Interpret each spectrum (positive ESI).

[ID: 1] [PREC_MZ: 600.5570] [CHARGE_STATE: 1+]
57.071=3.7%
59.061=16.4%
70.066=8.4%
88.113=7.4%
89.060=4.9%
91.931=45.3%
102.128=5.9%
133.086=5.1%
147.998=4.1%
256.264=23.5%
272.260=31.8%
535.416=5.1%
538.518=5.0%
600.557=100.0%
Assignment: Tentative composition C36H74NO5+. This scan alone may not settle the call. Estimated probability 0.69. RT 577 s.
Annotated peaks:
- m/z 600.557 C36H74NO5+ (precursor)
- m/z 272.260 C16H34NO2+
- m/z 256.264 C16H34NO+
- m/z 102.128 C6H16N+
- m/z 88.113 C5H14N+
- m/z 70.066 C4H8N+
- m/z 57.071 C4H9+

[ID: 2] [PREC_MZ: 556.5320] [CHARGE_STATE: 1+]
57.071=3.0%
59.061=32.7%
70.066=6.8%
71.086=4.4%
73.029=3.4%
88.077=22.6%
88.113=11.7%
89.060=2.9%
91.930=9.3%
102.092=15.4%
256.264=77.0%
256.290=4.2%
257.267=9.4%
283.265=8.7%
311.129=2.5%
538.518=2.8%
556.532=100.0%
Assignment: Tentative composition C34H70NO4+. Estimated probability 0.75. RT 578 s.
Annotated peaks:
- m/z 556.532 C34H70NO4+ (precursor)
- m/z 283.265 C18H35O2+
- m/z 256.264 C16H34NO+
- m/z 73.029 C3H5O2+
- m/z 71.086 C5H11+

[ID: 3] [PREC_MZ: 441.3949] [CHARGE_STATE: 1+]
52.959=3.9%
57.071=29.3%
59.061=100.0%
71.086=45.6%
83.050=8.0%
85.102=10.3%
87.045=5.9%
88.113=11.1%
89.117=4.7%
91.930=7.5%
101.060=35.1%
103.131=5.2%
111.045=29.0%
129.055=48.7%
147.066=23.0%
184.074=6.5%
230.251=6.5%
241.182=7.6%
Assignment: Ion C27H53O4+, likely [M+H]+ of C27H52O4; structure open. Likely class: Fatty Acyls. Estimated probability 0.90. RT 579 s.
Structure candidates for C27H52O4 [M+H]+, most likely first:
- CCCCCCCCCCCCCOC(=O)CCCCC(=O)OCCCCCCCC (in silico) 14%
- not listed 86%
Annotated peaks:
- m/z 241.182 C14H25O3+
- m/z 147.066 C6H11O4+
- m/z 129.055 C6H9O3+
- m/z 111.045 C6H7O2+
- m/z 101.060 C5H9O2+
- m/z 87.045 C4H7O2+
- m/z 85.102 C6H13+
- m/z 83.050 C5H7O+
- m/z 71.086 C5H11+
- m/z 57.071 C4H9+

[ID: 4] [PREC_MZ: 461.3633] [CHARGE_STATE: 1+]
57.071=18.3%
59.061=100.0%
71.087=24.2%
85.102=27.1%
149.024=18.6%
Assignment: The ion is C29H49O4+. This scan alone may not settle the call. Much of the strong signal is not assigned to this ion. RT 581 s.

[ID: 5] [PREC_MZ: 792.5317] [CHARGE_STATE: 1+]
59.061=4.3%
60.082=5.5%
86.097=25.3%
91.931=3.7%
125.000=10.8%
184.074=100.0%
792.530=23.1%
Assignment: Fragments with one fitting formula: 86.097 C5H12N+, 60.082 C3H10N+. Formula: undetermined. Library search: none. RT 583 s.

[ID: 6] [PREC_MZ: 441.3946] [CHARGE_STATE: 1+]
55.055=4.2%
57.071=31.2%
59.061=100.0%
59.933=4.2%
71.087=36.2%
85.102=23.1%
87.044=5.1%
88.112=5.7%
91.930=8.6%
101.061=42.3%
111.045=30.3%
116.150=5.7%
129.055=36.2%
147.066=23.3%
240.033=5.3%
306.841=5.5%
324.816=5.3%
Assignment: Ion C27H53O4+, likely [M+H]+ of C27H52O4; structure open. Likely class: Fatty Acyls. Estimated probability 0.90. RT 590 s.
Structure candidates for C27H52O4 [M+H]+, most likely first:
- CCCCCCCCCCCCCOC(=O)CCCCC(=O)OCCCCCCCC (in silico) 14%
- not listed 86%
Annotated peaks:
- m/z 147.066 C6H11O4+
- m/z 129.055 C6H9O3+
- m/z 111.045 C6H7O2+
- m/z 101.061 C5H9O2+
- m/z 87.044 C4H7O2+
- m/z 85.102 C6H13+
- m/z 71.087 C5H11+
- m/z 57.071 C4H9+
- m/z 55.055 C4H7+

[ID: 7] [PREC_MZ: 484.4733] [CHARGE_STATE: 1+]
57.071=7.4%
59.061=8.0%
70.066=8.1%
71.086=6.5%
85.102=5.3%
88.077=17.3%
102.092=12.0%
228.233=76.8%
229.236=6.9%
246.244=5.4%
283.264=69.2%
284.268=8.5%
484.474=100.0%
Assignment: Tentative composition C30H62NO3+. Estimated probability 0.66. RT 590 s.
Annotated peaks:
- m/z 484.474 C30H62NO3+ (precursor)
- m/z 283.264 C18H35O2+
- m/z 246.244 C14H32NO2+
- m/z 228.233 C14H30NO+
- m/z 85.102 C6H13+
- m/z 71.086 C5H11+
- m/z 57.071 C4H9+

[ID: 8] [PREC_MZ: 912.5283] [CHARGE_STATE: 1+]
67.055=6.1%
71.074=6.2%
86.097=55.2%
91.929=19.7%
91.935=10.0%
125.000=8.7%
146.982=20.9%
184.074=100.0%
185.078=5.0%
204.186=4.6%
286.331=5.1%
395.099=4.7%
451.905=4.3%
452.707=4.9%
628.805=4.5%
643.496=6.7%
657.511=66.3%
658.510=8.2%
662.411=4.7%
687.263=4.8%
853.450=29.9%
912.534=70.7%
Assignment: Fragments with one fitting formula: 86.097 C5H12N+, 67.055 C5H7+. Formula: undetermined. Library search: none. RT 591 s.

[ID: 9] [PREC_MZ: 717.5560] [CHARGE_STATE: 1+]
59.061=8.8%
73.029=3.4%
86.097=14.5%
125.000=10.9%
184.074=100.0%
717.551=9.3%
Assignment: Tentative composition C39H78N2O7P+. RT 593 s.
Annotated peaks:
- m/z 717.551 C39H78N2O7P+ (precursor)
- m/z 86.097 C5H12N+
- m/z 59.061 C2H7N2+

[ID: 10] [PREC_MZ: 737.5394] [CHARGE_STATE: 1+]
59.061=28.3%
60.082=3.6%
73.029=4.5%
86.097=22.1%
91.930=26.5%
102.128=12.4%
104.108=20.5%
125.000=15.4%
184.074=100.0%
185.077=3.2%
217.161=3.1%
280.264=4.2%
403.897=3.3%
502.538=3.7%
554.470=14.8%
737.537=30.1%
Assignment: Fragments with one fitting formula: 104.108 C5H14NO+, 102.128 C6H16N+, 86.097 C5H12N+, 59.061 C2H7N2+. Formula: undetermined. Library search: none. RT 595 s.

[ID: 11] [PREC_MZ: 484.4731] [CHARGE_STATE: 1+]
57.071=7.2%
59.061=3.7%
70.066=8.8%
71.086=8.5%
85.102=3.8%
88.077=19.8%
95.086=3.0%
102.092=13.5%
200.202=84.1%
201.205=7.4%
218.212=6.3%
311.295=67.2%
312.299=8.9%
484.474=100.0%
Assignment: Tentative composition C30H62NO3+. This scan alone may not settle the call. Estimated probability 0.88. RT 599 s.
Annotated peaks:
- m/z 484.474 C30H62NO3+ (precursor)
- m/z 311.295 C20H39O2+
- m/z 218.212 C12H28NO2+
- m/z 200.202 C12H26NO+
- m/z 85.102 C6H13+
- m/z 71.086 C5H11+
- m/z 57.071 C4H9+

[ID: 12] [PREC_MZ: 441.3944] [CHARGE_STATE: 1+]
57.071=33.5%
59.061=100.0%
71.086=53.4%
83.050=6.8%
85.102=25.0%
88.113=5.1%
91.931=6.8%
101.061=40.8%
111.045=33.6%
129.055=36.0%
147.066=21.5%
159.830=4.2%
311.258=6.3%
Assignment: Ion C27H53O4+, likely [M+H]+ of C27H52O4; structure open. Estimated probability 0.90. RT 600 s.
Structure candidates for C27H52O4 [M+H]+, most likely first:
- CCCCCCCCCCCCCOC(=O)CCCCC(=O)OCCCCCCCC (in silico) 14%
- not listed 86%
Annotated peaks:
- m/z 311.258 C19H35O3+
- m/z 147.066 C6H11O4+
- m/z 129.055 C6H9O3+
- m/z 111.045 C6H7O2+
- m/z 101.061 C5H9O2+
- m/z 85.102 C6H13+
- m/z 83.050 C5H7O+
- m/z 71.086 C5H11+
- m/z 57.071 C4H9+

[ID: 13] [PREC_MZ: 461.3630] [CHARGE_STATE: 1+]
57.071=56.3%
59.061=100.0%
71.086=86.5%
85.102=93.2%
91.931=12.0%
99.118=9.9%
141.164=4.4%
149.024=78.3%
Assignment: The ion is C29H49O4+. Likely class: Benzene and substituted derivatives. Estimated probability 1.00. RT 601 s.
Annotated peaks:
- m/z 149.024 C8H5O3+
- m/z 141.164 C10H21+
- m/z 99.118 C7H15+
- m/z 85.102 C6H13+
- m/z 71.086 C5H11+
- m/z 57.071 C4H9+

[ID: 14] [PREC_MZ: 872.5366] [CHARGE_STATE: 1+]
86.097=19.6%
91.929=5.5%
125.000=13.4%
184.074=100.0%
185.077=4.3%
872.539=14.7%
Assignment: Tentative composition C47H80NNaO10P+. Another ion of the same compound would help confirm this. Estimated probability 0.70. RT 601 s.
Annotated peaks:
- m/z 872.539 C47H80NNaO10P+ (precursor)
- m/z 86.097 C5H12N+

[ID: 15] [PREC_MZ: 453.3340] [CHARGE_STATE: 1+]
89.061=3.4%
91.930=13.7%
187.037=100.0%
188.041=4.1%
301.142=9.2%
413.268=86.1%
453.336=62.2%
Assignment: Tentative composition C28H46NaO3+. Another ion of the same compound would help confirm this. Estimated probability 0.74. RT 603 s.
Annotated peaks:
- m/z 453.336 C28H46NaO3+ (precursor)
- m/z 187.037 C9H8NaO3+

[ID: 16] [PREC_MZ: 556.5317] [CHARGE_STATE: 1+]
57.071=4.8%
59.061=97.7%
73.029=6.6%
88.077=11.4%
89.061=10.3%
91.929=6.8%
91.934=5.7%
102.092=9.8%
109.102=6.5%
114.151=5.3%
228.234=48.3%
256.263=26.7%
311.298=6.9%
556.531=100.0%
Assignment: Tentative composition C34H70NO4+. This scan alone may not settle the call. Estimated probability 0.73. RT 606 s.
Annotated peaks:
- m/z 556.531 C34H70NO4+ (precursor)
- m/z 311.298 C20H39O2+
- m/z 256.263 C16H34NO+
- m/z 228.234 C14H30NO+
- m/z 109.102 C8H13+
- m/z 73.029 C3H5O2+
- m/z 57.071 C4H9+

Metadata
Species: Homo sapiens
Acquired on: Q-Exactive
Preparation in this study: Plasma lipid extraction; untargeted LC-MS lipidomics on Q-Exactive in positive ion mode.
Method: positive mode LC-MS, Q-Exactive
Material: plasma
Clinical group: normal control
Dataset: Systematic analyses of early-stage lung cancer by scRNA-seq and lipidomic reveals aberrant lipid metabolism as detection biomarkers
